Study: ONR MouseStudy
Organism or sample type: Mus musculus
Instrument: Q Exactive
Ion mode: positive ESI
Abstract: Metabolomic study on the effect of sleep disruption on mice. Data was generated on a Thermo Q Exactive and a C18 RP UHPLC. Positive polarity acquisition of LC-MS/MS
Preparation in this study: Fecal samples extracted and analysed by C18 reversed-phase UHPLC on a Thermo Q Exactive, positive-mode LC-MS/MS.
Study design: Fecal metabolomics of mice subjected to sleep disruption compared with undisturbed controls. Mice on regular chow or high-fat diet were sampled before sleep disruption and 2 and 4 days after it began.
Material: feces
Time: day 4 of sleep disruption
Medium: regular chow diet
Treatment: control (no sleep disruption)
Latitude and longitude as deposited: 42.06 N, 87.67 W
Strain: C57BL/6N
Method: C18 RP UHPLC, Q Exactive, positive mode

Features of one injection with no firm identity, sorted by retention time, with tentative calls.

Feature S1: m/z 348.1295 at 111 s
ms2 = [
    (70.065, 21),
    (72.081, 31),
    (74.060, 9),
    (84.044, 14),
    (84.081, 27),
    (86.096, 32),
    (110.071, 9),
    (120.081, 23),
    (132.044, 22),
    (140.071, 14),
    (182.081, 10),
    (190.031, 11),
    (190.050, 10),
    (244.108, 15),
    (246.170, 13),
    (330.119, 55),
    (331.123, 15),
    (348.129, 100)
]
Precursor loses H2O to 330.119. Low-mass fragments fit 120.081 C8H10N+, 86.096 C5H12N+, 84.081 C5H10N+, 84.044 C4H6NO+, 74.060 C3H8NO+, 72.081 C4H10N+, 70.065 C4H8N+. Commonly read as 120.081 (phenylalanine immonium), 86.096 (leucine or isoleucine immonium), 84.081 (lysine or pipecolate immonium), though other structures fit.

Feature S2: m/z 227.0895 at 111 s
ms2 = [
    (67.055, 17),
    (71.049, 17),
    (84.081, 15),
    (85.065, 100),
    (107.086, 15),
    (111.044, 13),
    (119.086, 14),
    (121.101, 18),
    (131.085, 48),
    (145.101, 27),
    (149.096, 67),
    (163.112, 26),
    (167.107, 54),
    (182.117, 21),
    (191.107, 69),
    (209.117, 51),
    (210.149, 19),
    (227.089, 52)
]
Low-mass fragments fit 119.086 C9H11+, 107.086 C8H11+, 84.081 C5H10N+, 67.055 C5H7+.

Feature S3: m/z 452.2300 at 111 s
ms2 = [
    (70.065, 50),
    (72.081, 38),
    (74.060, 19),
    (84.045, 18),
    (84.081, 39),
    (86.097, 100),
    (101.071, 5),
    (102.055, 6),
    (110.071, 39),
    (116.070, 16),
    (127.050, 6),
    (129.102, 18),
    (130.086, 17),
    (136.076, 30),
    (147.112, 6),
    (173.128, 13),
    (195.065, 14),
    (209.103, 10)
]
Low-mass fragments fit 147.112 C6H15N2O2+, 127.050 C5H7N2O2+, 116.070 C5H10NO2+, 102.055 C4H8NO2+, 101.071 C4H9N2O+, 86.097 C5H12N+, 84.081 C5H10N+, 84.045 C4H6NO+, 74.060 C3H8NO+, 72.081 C4H10N+, 70.065 C4H8N+. Commonly read as 86.097 (leucine or isoleucine immonium), 84.081 (lysine or pipecolate immonium), 84.045 (glutamate or glutamine fragment), though other structures fit.

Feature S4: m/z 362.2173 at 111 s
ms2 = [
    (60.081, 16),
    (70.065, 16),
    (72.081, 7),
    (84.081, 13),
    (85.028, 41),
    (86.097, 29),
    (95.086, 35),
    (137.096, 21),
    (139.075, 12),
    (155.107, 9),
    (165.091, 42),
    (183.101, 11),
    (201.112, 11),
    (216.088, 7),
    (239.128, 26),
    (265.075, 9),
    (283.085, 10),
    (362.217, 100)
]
Likely the lipid CAR 10:1;O3 (C17H31NO7, [M+H]+).
Assigned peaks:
362.217 C17H32NO7+ precursor
216.088 C9H14NO5+
201.112 C10H17O4+
183.101 C10H15O3+
165.091 C10H13O2+
155.107 C9H15O2+
139.075 C8H11O2+
137.096 C9H13O+
95.086 C7H11+
86.097 C5H12N+
85.028 C4H5O2+
84.081 C5H10N+
72.081 C4H10N+
70.065 C4H8N+
60.081 C3H10N+

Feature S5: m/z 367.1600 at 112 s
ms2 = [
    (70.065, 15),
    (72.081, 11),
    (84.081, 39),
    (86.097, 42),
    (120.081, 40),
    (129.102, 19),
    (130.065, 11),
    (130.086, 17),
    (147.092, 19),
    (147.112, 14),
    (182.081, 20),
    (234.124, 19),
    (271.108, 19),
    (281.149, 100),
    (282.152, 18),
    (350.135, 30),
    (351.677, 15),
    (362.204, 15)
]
Precursor loses NH3 to 350.135. Low-mass fragments fit 147.112 C6H15N2O2+, 147.092 C9H11N2+, 130.065 C9H8N+, 120.081 C8H10N+, 86.097 C5H12N+, 84.081 C5H10N+, 72.081 C4H10N+, 70.065 C4H8N+. Commonly read as 120.081 (phenylalanine immonium), 86.097 (leucine or isoleucine immonium), 84.081 (lysine or pipecolate immonium), though other structures fit. Formula candidates: C16H23N4O6+ 0.49.

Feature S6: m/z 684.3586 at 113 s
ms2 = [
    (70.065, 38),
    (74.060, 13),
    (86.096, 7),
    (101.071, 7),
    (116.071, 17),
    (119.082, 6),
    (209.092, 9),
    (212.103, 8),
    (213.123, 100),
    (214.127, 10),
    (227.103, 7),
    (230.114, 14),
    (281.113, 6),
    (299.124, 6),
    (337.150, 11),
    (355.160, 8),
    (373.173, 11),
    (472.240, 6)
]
Tentative composition C30H50N7O11+. A better scan would help confirm this.
Assigned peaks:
472.240 C20H34N5O8+
213.123 C10H17N2O3+
212.103 C9H14N3O3+
209.092 C10H13N2O3+
119.082 C4H11N2O2+
116.071 C5H10NO2+
101.071 C4H9N2O+
86.096 C5H12N+
74.060 C3H8NO+
70.065 C4H8N+

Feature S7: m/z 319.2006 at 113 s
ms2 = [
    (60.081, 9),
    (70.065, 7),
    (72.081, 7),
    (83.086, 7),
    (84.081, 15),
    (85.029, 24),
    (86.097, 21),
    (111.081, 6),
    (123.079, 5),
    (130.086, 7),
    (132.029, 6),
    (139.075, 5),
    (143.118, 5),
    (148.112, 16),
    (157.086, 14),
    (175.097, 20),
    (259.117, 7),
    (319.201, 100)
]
Low-mass fragments fit 148.112 C10H14N+, 86.097 C5H12N+, 85.029 C4H5O2+, 84.081 C5H10N+, 83.086 C6H11+, 72.081 C4H10N+, 70.065 C4H8N+, 60.081 C3H10N+. Commonly read as 86.097 (leucine or isoleucine immonium), 85.029 (the acylcarnitine marker), 84.081 (lysine or pipecolate immonium), though other structures fit.

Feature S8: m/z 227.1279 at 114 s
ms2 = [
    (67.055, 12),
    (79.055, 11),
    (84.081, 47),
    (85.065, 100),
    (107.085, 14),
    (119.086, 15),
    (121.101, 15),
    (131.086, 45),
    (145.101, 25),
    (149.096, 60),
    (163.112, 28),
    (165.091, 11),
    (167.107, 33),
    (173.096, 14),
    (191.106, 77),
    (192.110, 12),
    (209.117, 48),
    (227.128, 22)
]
Precursor loses H2O to 209.117, 2 H2O to 191.106, C2H4O2 to 167.107, CH2O2 + H2O to 163.112. Low-mass fragments fit 119.086 C9H11+, 107.085 C8H11+, 84.081 C5H10N+, 79.055 C6H7+, 67.055 C5H7+. Commonly read as 84.081 (lysine or pipecolate immonium), though other structures fit.

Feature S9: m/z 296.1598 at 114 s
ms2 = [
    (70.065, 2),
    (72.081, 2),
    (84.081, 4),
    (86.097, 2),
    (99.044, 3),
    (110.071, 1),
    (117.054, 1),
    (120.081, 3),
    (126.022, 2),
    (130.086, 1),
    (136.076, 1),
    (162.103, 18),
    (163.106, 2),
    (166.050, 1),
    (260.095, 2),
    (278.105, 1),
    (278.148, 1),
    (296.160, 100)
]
Tentative composition C14H22N3O4+. A better scan would help confirm this.
Assigned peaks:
296.160 C14H22N3O4+ precursor
278.148 C14H20N3O3+ (loss of H2O)
166.050 C8H8NO3+
162.103 C9H12N3+
136.076 C8H10NO+
130.086 C6H12NO2+
120.081 C8H10N+
117.054 C5H9O3+
110.071 C5H8N3+
99.044 C5H7O2+
86.097 C5H12N+
84.081 C5H10N+
72.081 C4H10N+
70.065 C4H8N+

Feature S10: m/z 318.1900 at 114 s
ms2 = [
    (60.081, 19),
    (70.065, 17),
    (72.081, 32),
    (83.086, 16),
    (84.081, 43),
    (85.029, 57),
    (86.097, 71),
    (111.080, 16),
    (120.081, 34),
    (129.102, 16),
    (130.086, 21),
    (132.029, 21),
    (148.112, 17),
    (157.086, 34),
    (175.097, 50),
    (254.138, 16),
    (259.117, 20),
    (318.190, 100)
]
Tentative composition C15H28NO6+. The call may need more than this one scan.
Assigned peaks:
318.190 C15H28NO6+ precursor
259.117 C12H19O6+ (loss of C3H9N)
254.138 C13H20NO4+ (loss of C2H8O2)
175.097 C8H15O4+
157.086 C8H13O3+
148.112 C10H14N+
132.029 C4H6NO4+
130.086 C6H12NO2+
120.081 C8H10N+
111.080 C7H11O+
86.097 C5H12N+
85.029 C4H5O2+
84.081 C5H10N+
83.086 C6H11+
72.081 C4H10N+
70.065 C4H8N+
60.081 C3H10N+

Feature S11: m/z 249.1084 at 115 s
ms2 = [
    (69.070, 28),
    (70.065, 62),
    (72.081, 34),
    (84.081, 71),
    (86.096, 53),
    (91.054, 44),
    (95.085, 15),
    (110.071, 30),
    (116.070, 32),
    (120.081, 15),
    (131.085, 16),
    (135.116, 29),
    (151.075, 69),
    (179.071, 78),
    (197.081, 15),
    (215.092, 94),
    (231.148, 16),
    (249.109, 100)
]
Low-mass fragments fit 135.116 C10H15+, 116.070 C5H10NO2+, 95.085 C7H11+, 91.054 C7H7+, 86.096 C5H12N+, 84.081 C5H10N+, 72.081 C4H10N+, 70.065 C4H8N+, 69.070 C5H9+. Commonly read as 91.054 (benzyl or tropylium), 86.096 (leucine or isoleucine immonium), 84.081 (lysine or pipecolate immonium), though other structures fit.

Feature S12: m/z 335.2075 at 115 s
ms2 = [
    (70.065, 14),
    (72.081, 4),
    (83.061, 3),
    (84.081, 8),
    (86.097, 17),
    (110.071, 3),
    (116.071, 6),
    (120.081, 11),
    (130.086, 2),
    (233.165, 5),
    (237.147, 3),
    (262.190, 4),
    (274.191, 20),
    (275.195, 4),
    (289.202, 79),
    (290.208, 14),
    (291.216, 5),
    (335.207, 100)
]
Precursor loses CH2O2 to 289.202. Formula candidates: C17H27N4O3+ 0.64. The first would be C17H26N4O3 as [M+H]+. If C17H27N4O3+: main product ions: 291.216 C16H27N4O+, 289.202 C16H25N4O+, 274.191 C16H24N3O+, 262.190 C15H24N3O+, 233.165 C14H21N2O+, 120.081 C8H10N+, 116.071 C5H10NO2+, 86.097 C5H12N+, 84.081 C5H10N+, 72.081 C4H10N+, 70.065 C4H8N+.

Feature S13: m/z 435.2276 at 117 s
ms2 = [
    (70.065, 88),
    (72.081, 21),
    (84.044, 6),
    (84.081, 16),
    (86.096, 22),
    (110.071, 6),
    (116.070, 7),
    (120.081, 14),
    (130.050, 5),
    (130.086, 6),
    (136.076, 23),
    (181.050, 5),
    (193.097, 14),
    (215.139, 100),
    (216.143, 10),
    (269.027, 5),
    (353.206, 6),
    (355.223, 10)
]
Low-mass fragments fit 120.081 C8H10N+, 116.070 C5H10NO2+, 86.096 C5H12N+, 84.081 C5H10N+, 84.044 C4H6NO+, 72.081 C4H10N+, 70.065 C4H8N+. Commonly read as 86.096 (leucine or isoleucine immonium), 84.081 (lysine or pipecolate immonium), 70.065 (proline immonium), though other structures fit.

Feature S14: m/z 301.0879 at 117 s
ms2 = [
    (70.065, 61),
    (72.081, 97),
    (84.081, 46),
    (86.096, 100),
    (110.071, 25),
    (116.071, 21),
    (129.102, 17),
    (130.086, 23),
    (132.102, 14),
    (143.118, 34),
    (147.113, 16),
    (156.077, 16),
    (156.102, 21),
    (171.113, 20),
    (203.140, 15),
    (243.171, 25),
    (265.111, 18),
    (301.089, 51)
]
Precursor loses HCl to 265.111. Low-mass fragments fit 86.096 C5H12N+, 84.081 C5H10N+, 72.081 C4H10N+, 70.065 C4H8N+. Commonly read as 86.096 (leucine or isoleucine immonium), 84.081 (lysine or pipecolate immonium), 70.065 (proline immonium), though other structures fit.

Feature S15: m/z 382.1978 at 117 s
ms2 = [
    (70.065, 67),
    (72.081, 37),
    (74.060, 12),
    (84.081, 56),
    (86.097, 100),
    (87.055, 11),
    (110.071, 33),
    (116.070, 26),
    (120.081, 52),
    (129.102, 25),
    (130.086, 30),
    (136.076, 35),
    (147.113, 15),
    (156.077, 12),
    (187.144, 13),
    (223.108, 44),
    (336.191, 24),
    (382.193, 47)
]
Likely formula C18H27N3O6 ([M+H]+, ion C18H28N3O6+). A better scan would help confirm this.
Assigned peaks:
336.191 C17H26N3O4+ (loss of CH2O2)
223.108 C11H15N2O3+
187.144 C9H19N2O2+
156.077 C6H10N3O2+
147.113 C6H15N2O2+
136.076 C8H10NO+
130.086 C6H12NO2+
129.102 C6H13N2O+
120.081 C8H10N+
116.070 C5H10NO2+
110.071 C5H8N3+
87.055 C3H7N2O+
86.097 C5H12N+
84.081 C5H10N+
74.060 C3H8NO+
72.081 C4H10N+
70.065 C4H8N+

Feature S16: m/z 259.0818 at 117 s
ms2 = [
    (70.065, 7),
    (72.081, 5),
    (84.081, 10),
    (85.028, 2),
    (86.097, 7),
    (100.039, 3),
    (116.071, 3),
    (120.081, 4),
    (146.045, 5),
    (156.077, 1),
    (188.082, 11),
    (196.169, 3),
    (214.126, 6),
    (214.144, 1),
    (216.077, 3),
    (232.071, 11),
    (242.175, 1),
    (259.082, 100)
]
Tentative composition C12H11N4O3+. A better scan would help confirm this.

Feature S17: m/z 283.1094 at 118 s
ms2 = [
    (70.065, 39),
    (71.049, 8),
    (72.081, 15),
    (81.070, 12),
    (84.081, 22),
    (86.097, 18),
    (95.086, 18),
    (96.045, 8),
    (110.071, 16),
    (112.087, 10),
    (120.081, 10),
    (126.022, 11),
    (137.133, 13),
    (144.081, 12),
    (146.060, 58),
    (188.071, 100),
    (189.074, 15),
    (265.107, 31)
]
Low-mass fragments fit 144.081 C10H10N+, 137.133 C10H17+, 120.081 C8H10N+, 95.086 C7H11+, 86.097 C5H12N+, 84.081 C5H10N+, 81.070 C6H9+, 72.081 C4H10N+, 70.065 C4H8N+. Commonly read as 86.097 (leucine or isoleucine immonium), 84.081 (lysine or pipecolate immonium), 70.065 (proline immonium), though other structures fit. Formula candidates: C13H19N2O3S+ 0.11.

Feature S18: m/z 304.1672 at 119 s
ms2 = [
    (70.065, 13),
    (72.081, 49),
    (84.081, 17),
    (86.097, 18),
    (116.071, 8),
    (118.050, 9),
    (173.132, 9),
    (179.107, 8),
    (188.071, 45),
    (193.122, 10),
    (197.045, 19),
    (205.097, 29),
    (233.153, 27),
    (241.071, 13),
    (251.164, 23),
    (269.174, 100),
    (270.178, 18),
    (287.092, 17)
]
[M+H]+ of C16H21N3O3; probably Val-trp, CC(C)C(N)C(=O)NC(Cc1c[nH]c2ccccc12)C(=O)O or a near isomer. Class: Carboxylic acids and derivatives.
Candidates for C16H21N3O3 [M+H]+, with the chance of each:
Val-trp, CC(C)C(N)C(=O)NC(Cc1c[nH]c2ccccc12)C(=O)O (0.76)
2-(2-aminopentanoylamino)-3-(1H-indol-3-yl)propanoic acid, CCCC(N)C(=O)NC(Cc1c[nH]c2ccccc12)C(=O)O (0.04)
other (0.20)
Assigned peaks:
251.164 C13H21N3O2+•
233.153 C15H21O2+ (loss of CHN3O)
205.097 C11H13N2O2+ (loss of C5H9NO)
193.122 C12H17O2+
188.071 C11H10NO2+
179.107 C11H15O2+
173.132 C13H17+
118.050 C4H8NO3+
116.071 C5H10NO2+
86.097 C5H12N+
84.081 C5H10N+
72.081 C4H10N+
70.065 C4H8N+

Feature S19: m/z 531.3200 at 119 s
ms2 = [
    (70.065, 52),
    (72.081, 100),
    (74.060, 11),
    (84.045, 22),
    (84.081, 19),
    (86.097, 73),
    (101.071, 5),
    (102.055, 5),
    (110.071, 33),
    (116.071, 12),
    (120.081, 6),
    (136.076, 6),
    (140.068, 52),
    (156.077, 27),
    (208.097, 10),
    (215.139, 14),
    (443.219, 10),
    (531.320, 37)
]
Tentative composition C28H43N4O6+.
Assigned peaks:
531.320 C28H43N4O6+ precursor
443.219 C24H31N2O6+ (loss of C4H12N2)
215.139 C10H19N2O3+
208.097 C11H14NO3+
156.077 C6H10N3O2+
140.068 C5H8N4O+•
136.076 C8H10NO+
120.081 C8H10N+
116.071 C5H10NO2+
110.071 C5H8N3+
102.055 C4H8NO2+
101.071 C4H9N2O+
86.097 C5H12N+
84.081 C5H10N+
84.045 C4H6NO+
74.060 C3H8NO+
72.081 C4H10N+
70.065 C4H8N+

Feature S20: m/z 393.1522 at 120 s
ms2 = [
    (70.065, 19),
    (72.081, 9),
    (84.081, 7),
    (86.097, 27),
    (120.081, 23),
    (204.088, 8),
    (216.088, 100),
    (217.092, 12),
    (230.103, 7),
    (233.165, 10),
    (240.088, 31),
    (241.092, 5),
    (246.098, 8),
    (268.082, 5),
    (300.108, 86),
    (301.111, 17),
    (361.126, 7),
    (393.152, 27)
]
[M+H]+ of C16H20N6O6; best candidate, uncertain: COC(=O)NC(C(=O)OC)C(O)Cc1c(C)nc2n(C)c3nc[nH]c3c(=O)n12.
Candidates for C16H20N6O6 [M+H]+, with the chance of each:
COC(=O)NC(C(=O)OC)C(O)Cc1c(C)nc2n(C)c3nc[nH]c3c(=O)n12 (0.64)
other (0.36)
Assigned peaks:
393.152 C16H21N6O6+ precursor
361.126 C15H17N6O5+ (loss of CH4O)
300.108 C14H14N5O3+ (loss of C2H7NO3)
233.165 C14H21N2O+
120.081 C8H10N+
86.097 C5H12N+
84.081 C5H10N+
72.081 C4H10N+
70.065 C4H8N+

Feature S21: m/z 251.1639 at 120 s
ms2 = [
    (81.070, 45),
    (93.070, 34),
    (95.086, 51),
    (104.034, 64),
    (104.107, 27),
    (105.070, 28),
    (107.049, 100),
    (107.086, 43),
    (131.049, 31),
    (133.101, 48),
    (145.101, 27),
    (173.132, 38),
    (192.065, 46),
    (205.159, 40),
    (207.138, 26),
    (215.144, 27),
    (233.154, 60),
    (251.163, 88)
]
Precursor loses H2O to 233.154, 2 H2O to 215.144, CH2O2 to 205.159. Low-mass fragments fit 173.132 C13H17+, 145.101 C11H13+, 133.101 C10H13+, 107.086 C8H11+, 105.070 C8H9+, 104.107 C5H14NO+, 95.086 C7H11+, 93.070 C7H9+, 81.070 C6H9+. Commonly read as 104.107 (choline), though other structures fit.

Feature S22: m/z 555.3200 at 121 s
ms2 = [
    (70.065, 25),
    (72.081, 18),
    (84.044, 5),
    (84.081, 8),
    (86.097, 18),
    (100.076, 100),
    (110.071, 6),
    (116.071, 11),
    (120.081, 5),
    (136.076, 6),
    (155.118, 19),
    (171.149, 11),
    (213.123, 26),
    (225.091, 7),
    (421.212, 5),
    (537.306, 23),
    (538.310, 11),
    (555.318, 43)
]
Tentative composition C30H43N4O6+. A better scan would help confirm this.
Assigned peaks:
555.318 C30H43N4O6+ precursor
537.306 C30H41N4O5+ (loss of H2O)
421.212 C25H29N2O4+
225.091 C15H13O2+
213.123 C10H17N2O3+
171.149 C9H19N2O+
155.118 C8H15N2O+
136.076 C8H10NO+
120.081 C8H10N+
116.071 C5H10NO2+
110.071 C5H8N3+
100.076 C5H10NO+
86.097 C5H12N+
84.081 C5H10N+
84.044 C4H6NO+
72.081 C4H10N+
70.065 C4H8N+

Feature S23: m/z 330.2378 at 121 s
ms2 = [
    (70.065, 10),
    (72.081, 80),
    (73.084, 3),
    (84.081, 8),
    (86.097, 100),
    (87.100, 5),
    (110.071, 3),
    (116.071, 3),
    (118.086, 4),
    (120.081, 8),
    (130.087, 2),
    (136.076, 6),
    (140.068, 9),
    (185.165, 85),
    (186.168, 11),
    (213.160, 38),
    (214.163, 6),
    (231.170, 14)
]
Likely formula C16H31N3O4 ([M+H]+, ion C16H32N3O4+).
Candidates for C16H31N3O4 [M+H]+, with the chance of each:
Leu-Val-Val, CC(C)CC(N)C(=O)NC(C(=O)NC(C(=O)O)C(C)C)C(C)C (0.11)
Ile-Val-Val, CCC(C)C(N)C(=O)NC(C(=O)NC(C(=O)O)C(C)C)C(C)C (0.05)
Val-Ile-Val, CCC(C)C(NC(=O)C(N)C(C)C)C(=O)NC(C(=O)O)C(C)C (0.05)
Val-Leu-Val, CC(C)CC(NC(=O)C(N)C(C)C)C(=O)NC(C(=O)O)C(C)C (0.03)
other (0.76)
Assigned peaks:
231.170 C11H23N2O3+ (loss of C5H9NO)
213.160 C11H21N2O2+
185.165 C10H21N2O+
136.076 C8H10NO+
120.081 C8H10N+
86.097 C5H12N+
84.081 C5H10N+
72.081 C4H10N+
70.065 C4H8N+

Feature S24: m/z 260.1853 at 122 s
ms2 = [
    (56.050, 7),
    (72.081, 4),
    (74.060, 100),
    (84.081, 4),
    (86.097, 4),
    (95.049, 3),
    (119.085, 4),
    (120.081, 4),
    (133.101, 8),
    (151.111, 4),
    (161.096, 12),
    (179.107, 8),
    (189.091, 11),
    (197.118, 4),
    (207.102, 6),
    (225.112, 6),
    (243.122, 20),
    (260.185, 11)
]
Tentative composition C13H26NO4+.
Assigned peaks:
260.185 C13H26NO4+ precursor
179.107 C11H15O2+ (loss of C2H11NO2)
161.096 C11H13O+ (loss of C2H13NO3)
133.101 C10H13+
119.085 C9H11+
74.060 C3H8NO+
72.081 C4H10N+
56.050 C3H6N+

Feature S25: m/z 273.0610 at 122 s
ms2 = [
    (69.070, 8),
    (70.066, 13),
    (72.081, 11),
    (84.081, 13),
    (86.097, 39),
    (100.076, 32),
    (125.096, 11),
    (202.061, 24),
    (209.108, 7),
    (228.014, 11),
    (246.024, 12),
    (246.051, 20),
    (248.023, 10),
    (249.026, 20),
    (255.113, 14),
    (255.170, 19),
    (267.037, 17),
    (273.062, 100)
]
Tentative composition C12H9N4O4+. A better scan would help confirm this.
